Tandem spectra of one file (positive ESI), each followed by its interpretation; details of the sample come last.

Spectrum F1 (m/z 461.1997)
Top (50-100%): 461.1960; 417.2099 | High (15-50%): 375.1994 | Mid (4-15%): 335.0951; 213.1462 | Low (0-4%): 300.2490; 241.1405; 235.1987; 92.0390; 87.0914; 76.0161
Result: Precursor loses CO2 to 417.2099, C3H2O3 to 375.1994. No formula scored well. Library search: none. Observed at 3.1 min.

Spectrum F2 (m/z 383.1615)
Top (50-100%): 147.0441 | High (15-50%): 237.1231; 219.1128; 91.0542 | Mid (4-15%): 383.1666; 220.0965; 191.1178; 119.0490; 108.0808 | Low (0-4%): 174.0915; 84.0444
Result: Fragments with one fitting formula: 108.0808 C7H10N+, 91.0542 C7H7+. Tentative formulas, best first: C21H23N2O5+ 0.24. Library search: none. Observed at 3.1 min.

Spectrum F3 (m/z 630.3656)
Top (50-100%): 630.3643 [C35H52NO9+ precursor] | High (15-50%): 481.2956 [C30H41O5+ (C5H11NO4 lost)]; 111.0804 [C7H11O+] | Mid (4-15%): 612.3500; 608.8284; 499.3033; 405.7965; 139.0753 [C8H11O2+]; 137.0961 [C9H13O+]; 123.0805 [C8H11O+] | Low (0-4%): 119.0850 [C9H11+]; 86.9218
Result: Tentative composition C35H52NO9+. This ion alone may not settle the call. Confidence 0.60. Observed at 3.2 min.

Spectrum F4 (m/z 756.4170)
Top (50-100%): 499.3054 [C30H43O6+] | High (15-50%): 481.2948; 111.0805 [C7H11O+] | Mid (4-15%): 387.2166 [C23H31O5+]; 369.2060 [C23H29O4+]; 341.2112 [C22H29O3+]; 323.2003 [C22H27O2+]; 315.1958 [C20H27O3+]; 283.1687 [C19H23O2+]; 189.1275 [C13H17O+]; 187.1121 [C13H15O+]; 184.0733; 183.1170 [C14H15+]; 165.0911 [C10H13O2+]; 139.0753 [C8H11O2+]; 135.0803 [C9H11O+]; 123.0803 [C8H11O+]; 97.0648 [C6H9O+] | Low (0-4%): 405.2276; 297.1835; 295.2046; 265.1587; 159.1169; 145.1011; 137.0959; 113.0960; 109.1012; 95.0856
Result: C38H62NO14+; most likely C38H58O14 as [M+NH4]+. No structure assigned. Class: Steroids and steroid derivatives. Confidence 0.72. Observed at 3.2 min.
Possible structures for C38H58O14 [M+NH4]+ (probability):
  CC(=O)OC(C)(C)C=CC(=O)C(C)(O)C1C(O)CC2(C)C3C(O)C=C4C(CC(OC5OC(CO)C(O)C(O)C5O)C(O)C4(C)C)C3(C)C(=O)CC12C (in silico) 0.10
  something else 0.90

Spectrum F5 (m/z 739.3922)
Top (50-100%): 499.3060 [C30H43O6+] | High (15-50%): 481.2948 [C30H41O5+]; 369.2063 [C23H29O4+]; 111.0805 [C7H11O+] | Mid (4-15%): 387.2161 [C23H31O5+]; 315.1949 [C20H27O3+]; 189.1271 [C13H17O+]; 183.1166 [C14H15+]; 171.1169 [C13H15+]; 165.0904 [C10H13O2+]; 139.0755 [C8H11O2+]; 137.0957 [C9H13O+]; 123.0805 [C8H11O+] | Low (0-4%): 402.6902; 209.9745; 173.1327; 159.1172; 107.0858; 97.0649
Result: C38H59O14+; most likely C38H58O14 as [M+H]+. No structure assigned. Class: Steroids and steroid derivatives. Confidence 0.76. Observed at 3.2 min.
Possible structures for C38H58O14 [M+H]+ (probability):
  CC(=O)OC(C)(C)C=CC(=O)C(C)(O)C1C(O)CC2(C)C3C(O)C=C4C(CC(OC5OC(CO)C(O)C(O)C5O)C(O)C4(C)C)C3(C)C(=O)CC12C (in silico) 0.15
  something else 0.85

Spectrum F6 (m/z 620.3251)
Top (50-100%): 620.3248 [C33H50NO8S+ precursor]; 149.0236 [C8H5O3+] | High (15-50%): 481.2944 [C30H41O5+ (C3H9NO3S lost)]; 223.0968 [C12H15O4+]; 174.0587 [C7H12NO2S+]; 97.0649 [C6H9O+]; 97.0285 [C5H5O2+] | Mid (4-15%): 602.3112; 521.1438; 463.2815; 447.3514; 385.2383 [C24H33O4+]; 325.2149 [C22H29O2+]; 265.1953 [C20H25+]; 167.0334 [C8H7O4+]; 159.1168 [C12H15+]; 151.1122 [C10H15O+]; 147.1163 [C11H15+]; 147.0802 [C10H11O+]; 145.0493 [C6H9O4+]; 139.0751 [C8H11O2+]; 127.0393 [C6H7O3+]; 122.0272 [C3H8NO2S+]; 111.0803 [C7H11O+]; 109.0648 [C7H9O+]; 105.0184 [C3H5O4+]; 95.0492 [C6H7O+]; 85.0285 [C4H5O2+]
Result: C33H50NO8S+; most likely C33H49NO8S as [M+H]+. No structure assigned. A better scan would help confirm this. Confidence 0.70. Observed at 3.2 min.

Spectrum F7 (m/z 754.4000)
Top (50-100%): 479.2796; 109.0649 [C7H9O+] | High (15-50%): 557.3116 [C32H45O8+ (C6H15NO6 lost)]; 539.3005; 497.2897 [C30H41O6+]; 189.1275 [C13H17O+]; 169.0861 [C9H13O3+]; 163.0755 [C10H11O2+]; 137.0598 [C8H9O2+]; 135.0803 [C9H11O+]; 111.0805 [C7H11O+] | Mid (4-15%): 521.2924; 461.2678; 401.2328 [C24H33O5+]; 325.2167 [C22H29O2+]; 187.1118 [C13H15O+]; 175.1119 [C12H15O+]; 171.1172 [C13H15+]; 161.0964 [C11H13O+]; 149.0964 [C10H13O+]; 147.1169 [C11H15+]; 145.1012 [C11H13+]; 137.0961 [C9H13O+]; 125.0597 [C7H9O2+]; 121.1014 [C9H13+]; 121.0649 [C8H9O+]; 107.0857 [C8H11+]; 95.0492 [C6H7O+]
Result: C38H60NO14+; most likely C38H56O14 as [M+NH4]+. No structure assigned. Confidence 0.86. Observed at 3.3 min.

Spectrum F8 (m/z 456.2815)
Top (50-100%): 145.0496 [C6H9O4+]; 97.0285 [C5H5O2+]; 85.0285 [C4H5O2+] | High (15-50%): 133.0496 [C5H9O4+]; 127.0390 [C6H7O3+]; 115.0388 [C5H7O3+] | Mid (4-15%): 259.0816; 241.0714 [C11H13O6+]; 223.0595 [C11H11O5+]; 163.0601 [C6H11O5+]; 109.0285 [C6H5O2+]; 91.0388 [C3H7O3+] | Low (0-4%): 447.3466; 199.0609; 193.0497; 103.0390; 99.0440; 87.0444; 81.0339
Result: Tentatively CCCCCCCCOC1OC(COC2OC(C)C(O)C(O)C2O)C(O)C(O)C1O or a related isomer (C20H38O10, [M+NH4]+). Class: Fatty Acyls. Confidence 0.52. Observed at 3.3 min.

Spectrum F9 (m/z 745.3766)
Top (50-100%): 745.3768 [C38H58NaO13+ precursor]; 685.3555 [C36H54NaO11+ (C2H4O2 lost)] | High (15-50%): 353.1576 [C16H26NaO7+] | Mid (4-15%): 351.1440 [C18H23O7+]
Result: Tentatively CC(=O)OC(C)(C)C=CC(=O)C(C)(O)C1C(O)CC2(C)C3CC=C4C(CC(OC5OC(CO)C(O)C(O)C5O)C(O)C4(C)C)C3(C)C(=O)CC12C or a related isomer (C38H58O13, [M+Na]+). Class: Steroids and steroid derivatives. Confidence 0.51. Observed at 3.4 min.
Possible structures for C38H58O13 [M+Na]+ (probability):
  CC(=O)OC(C)(C)C=CC(=O)C(C)(O)C1C(O)CC2(C)C3CC=C4C(CC(OC5OC(CO)C(O)C(O)C5O)C(O)C4(C)C)C3(C)C(=O)CC12C 0.37
  CC(=O)OC(C)(C)C=CC(=O)C(C)(O)C1C(O)CC2(C)C3CC=C4C(CC(O)C(OC5OC(CO)C(O)C(O)C5O)C4(C)C)C3(C)C(=O)CC12C (in silico) 0.04
  something else 0.59

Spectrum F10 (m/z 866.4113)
Top (50-100%): 499.3054; 481.2945; 111.0804 [C7H11O+] | High (15-50%): 387.2177; 369.2060; 165.0913 [C10H13O2+]; 139.0753 [C8H11O2+] | Mid (4-15%): 341.2118; 323.1989 [C14H31N2O4S+]; 315.1947 [C20H27O3+]; 308.0907; 297.1847; 283.1692; 281.1896; 189.1277 [C13H17O+]; 187.1117 [C13H15O+]; 183.1170 [C14H15+]; 179.0487; 171.1169 [C13H15+]; 162.0225 [C5H8NO3S+]; 159.1169 [C12H15+]; 145.1012 [C11H13+]; 145.0613 [C5H9N2O3+]; 137.0960 [C9H13O+]; 135.0805 [C9H11O+]; 123.0801 [C8H11O+]; 109.1013 [C8H13+]; 97.0649 [C6H9O+]
Result: Tentative composition C42H64N3O14S+. Confidence 0.61. Observed at 3.4 min.
Possible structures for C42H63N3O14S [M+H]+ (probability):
  CC(=O)OC(C)(C)C(CC(=O)C(C)(O)C1C(O)CC2(C)C3CC=C4C(CC(O)C(=O)C4(C)C)C3(C)C(=O)CC12C)SCC(NC(=O)CCC(N)C(=O)O)C(=O)NCC(=O)O (in silico) 0.15
  something else 0.85

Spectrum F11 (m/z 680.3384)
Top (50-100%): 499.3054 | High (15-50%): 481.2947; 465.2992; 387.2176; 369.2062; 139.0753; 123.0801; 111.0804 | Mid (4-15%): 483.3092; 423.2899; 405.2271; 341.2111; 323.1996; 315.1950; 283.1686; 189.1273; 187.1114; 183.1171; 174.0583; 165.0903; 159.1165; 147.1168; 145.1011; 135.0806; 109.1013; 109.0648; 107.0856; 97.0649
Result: Fragments with one fitting formula: 159.1165 C12H15+, 147.1168 C11H15+, 145.1011 C11H13+, 135.0806 C9H11O+, 111.0804 C7H11O+, 109.1013 C8H13+, 109.0648 C7H9O+, 107.0856 C8H11+, 97.0649 C6H9O+. No formula scored well. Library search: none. Observed at 3.4 min.

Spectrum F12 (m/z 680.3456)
Top (50-100%): 499.3053; 111.0804 [C7H11O+] | High (15-50%): 602.3137 [C33H48NO7S+ (C2H6O3 lost)]; 481.2950 [C30H41O5+ (C5H13NO5S lost)]; 387.2167 [C23H31O5+]; 369.2060 [C23H29O4+]; 174.0582 [C7H12NO2S+]; 165.0910 [C10H13O2+]; 139.0753 [C8H11O2+]; 123.0803 [C8H11O+] | Mid (4-15%): 341.2112 [C22H29O3+]; 323.2005 [C22H27O2+]; 315.1947 [C20H27O3+]; 297.1852 [C20H25O2+]; 283.1691 [C19H23O2+]; 189.1272 [C13H17O+]; 187.1118 [C13H15O+]; 183.1168 [C14H15+]; 175.1121 [C12H15O+]; 171.1169 [C13H15+]; 159.1167 [C12H15+]; 149.0961 [C10H13O+]; 147.1165 [C11H15+]; 137.0963 [C9H13O+]; 135.0804 [C9H11O+]; 109.1012 [C8H13+]; 107.0855 [C8H11+]; 97.0648 [C6H9O+]
Result: Tentative composition C35H54NO10S+. This ion alone may not settle the call. Confidence 0.67. Observed at 3.4 min.

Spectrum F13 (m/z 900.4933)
Top (50-100%): 437.3410 [C30H45O2+]; 419.3310 [C30H43O+]; 127.0390 [C6H7O3+]; 109.1013 [C8H13+]; 105.0182 [C3H5O4+]; 85.0285 [C4H5O2+] | High (15-50%): 481.2961 [C30H41O5+]; 373.2737 [C24H37O3+]; 355.2640 [C24H35O2+]; 231.0501 [C9H11O7+]; 221.1537 [C14H21O2+]; 203.1798 [C15H23+]; 189.1635 [C14H21+]; 179.1427 [C12H19O+]; 175.1485 [C13H19+]; 173.1319 [C13H17+]; 161.1324 [C12H17+]; 147.1166 [C11H15+]; 145.0493 [C6H9O4+]; 135.1166 [C10H15+]; 121.1011 [C9H13+]; 109.0286 [C6H5O2+]; 107.0856 [C8H11+]; 97.0285 [C5H5O2+]; 95.0854 [C7H11+]; 87.0078 [C3H3O3+]; 85.0648 [C5H9O+] | Mid (4-15%): 133.1012 [C10H13+]
Result: C45H74NO17+; most likely C45H70O17 as [M+NH4]+. No structure assigned. Confidence 0.78. Observed at 3.4 min.

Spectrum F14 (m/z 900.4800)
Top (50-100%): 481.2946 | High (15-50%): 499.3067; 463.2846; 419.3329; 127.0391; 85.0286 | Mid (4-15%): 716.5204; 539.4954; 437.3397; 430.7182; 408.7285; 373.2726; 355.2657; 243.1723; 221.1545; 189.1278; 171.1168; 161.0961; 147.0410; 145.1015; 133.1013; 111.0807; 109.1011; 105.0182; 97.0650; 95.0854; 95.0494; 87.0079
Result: Fragments with one fitting formula: 171.1168 C13H15+, 145.1015 C11H13+, 133.1013 C10H13+, 127.0391 C6H7O3+, 111.0807 C7H11O+, 109.1011 C8H13+, 105.0182 C3H5O4+, 97.0650 C6H9O+, 95.0854 C7H11+, 95.0494 C6H7O+, 87.0079 C3H3O3+, 85.0286 C4H5O2+. No formula scored well. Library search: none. Observed at 3.5 min.

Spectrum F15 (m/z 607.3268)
Top (50-100%): 577.3162 [C35H45O7+ (CH2O lost)]; 161.0961 [C11H13O+]; 97.0285 [C5H5O2+]; 95.0492 [C6H7O+] | High (15-50%): 607.3273 [C36H47O8+ precursor]; 445.2736 [C30H37O3+ (C6H10O5 lost)]; 295.1176 [C15H19O6+]; 241.1591 [C17H21O+]; 229.0862 [C14H13O3+]; 203.1431 [C14H19O+]; 189.1271 [C13H17O+]; 187.1119 [C13H15O+]; 185.1326 [C14H17+]; 175.1118 [C12H15O+]; 171.1169 [C13H15+]; 159.1170 [C12H15+]; 157.1011 [C12H13+]; 149.0962 [C10H13O+]; 145.1012 [C11H13+]; 135.0804 [C9H11O+]; 133.1011 [C10H13+]; 123.0804 [C8H11O+]; 121.1011 [C9H13+]; 119.0855 [C9H11+]; 111.0805 [C7H11O+]; 107.0855 [C8H11+]; 105.0699 [C8H9+]; 97.0648 [C6H9O+]
Result: Tentative composition C36H47O8+. This ion alone may not settle the call. Confidence 0.89. Observed at 3.5 min.

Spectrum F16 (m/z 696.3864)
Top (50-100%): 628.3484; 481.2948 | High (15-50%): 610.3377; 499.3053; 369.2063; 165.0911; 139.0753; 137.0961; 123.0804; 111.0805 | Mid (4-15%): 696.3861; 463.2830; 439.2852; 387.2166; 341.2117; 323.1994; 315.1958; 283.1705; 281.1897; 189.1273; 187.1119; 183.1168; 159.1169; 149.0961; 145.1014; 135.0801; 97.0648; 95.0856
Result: Fragments with one fitting formula: 159.1169 C12H15+, 145.1014 C11H13+, 137.0961 C9H13O+, 123.0804 C8H11O+, 111.0805 C7H11O+, 97.0648 C6H9O+, 95.0856 C7H11+. Tentative formulas, best first: C36H59NO10P+ 0.20. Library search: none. Observed at 3.5 min.

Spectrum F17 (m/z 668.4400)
Top (50-100%): 173.1327 [C13H17+] | High (15-50%): 453.3377; 217.1955 [C16H25+]; 131.0854 [C10H11+]; 127.1119 [C8H15O+]; 121.1011 [C9H13+]; 109.1013 [C8H13+] | Mid (4-15%): 471.3490; 435.3272; 371.2559; 282.0825 [C9H16NO9+]; 263.2005 [C17H27O2+]; 185.1330 [C14H17+]; 175.1486 [C13H19+]; 159.1179; 149.1327 [C11H17+]; 147.1178 [C11H15+]; 142.0090; 133.1003 [C10H13+]; 119.0855 [C9H11+]; 107.0856 [C8H11+]; 95.0853 [C7H11+]; 84.9363
Result: Tentative composition C36H62NO10+. Confidence 0.59. Observed at 3.6 min.

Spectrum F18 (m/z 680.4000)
Top (50-100%): 483.3106 [C30H43O5+ (C6H15NO6 lost)]; 465.2994; 189.1276 [C13H17O+]; 147.1169 [C11H15+]; 111.0805 [C7H11O+] | High (15-50%): 447.2897; 405.2804; 325.2170 [C22H29O2+]; 323.2002 [C22H27O2+]; 263.1793 [C20H23+]; 221.1324 [C17H17+]; 187.1119 [C13H15O+]; 183.1172 [C14H15+]; 179.1068 [C11H15O2+]; 171.1170 [C13H15+]; 159.1170 [C12H15+]; 149.0961 [C10H13O+]; 145.1014 [C11H13+]; 139.0753 [C8H11O2+]; 135.0801 [C9H11O+]; 123.0804 [C8H11O+]; 119.0858 [C9H11+]; 113.0597 [C6H9O2+]; 109.1012 [C8H13+]; 107.0855 [C8H11+]; 105.0699 [C8H9+]; 97.0649 [C6H9O+]; 95.0492 [C6H7O+]
Result: C36H58NO11+; most likely C36H54O11 as [M+NH4]+. No structure assigned. Confidence 0.87. Observed at 3.6 min.

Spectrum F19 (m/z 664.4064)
Top (50-100%): 151.1119 [C10H15O+]; 109.1012 [C8H13+] | High (15-50%): 467.3160 [C30H43O4+ (C6H15NO6 lost)]; 449.3048; 189.1274 [C13H17O+]; 161.1323 [C12H17+]; 147.1167 [C11H15+]; 123.1165 [C9H15+]; 109.0647 [C7H9O+]; 107.0856 [C8H11+] | Mid (4-15%): 481.2981; 431.2955; 409.2730 [C27H37O3+]; 301.1794 [C19H25O3+]; 223.1479 [C17H19+]; 187.1113 [C13H15O+]; 185.1331 [C14H17+]; 173.1330 [C13H17+]; 171.1170 [C13H15+]; 159.1170 [C12H15+]; 149.0960 [C10H13O+]; 145.1014 [C11H13+]; 133.1012 [C10H13+]; 119.0859 [C9H11+]; 105.0700 [C8H9+]; 95.0491 [C6H7O+]; 93.0701 [C7H9+]; 81.0700 [C6H9+]
Result: C36H58NO10+; most likely C36H54O10 as [M+NH4]+. No structure assigned. Confidence 0.88. Observed at 3.6 min.

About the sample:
Organism or sample type: Cucumis melo
Mass spectrometer: Q Exactive
Time: 5 days
Material: root, start section
Data set: bacterized roots
MassIVE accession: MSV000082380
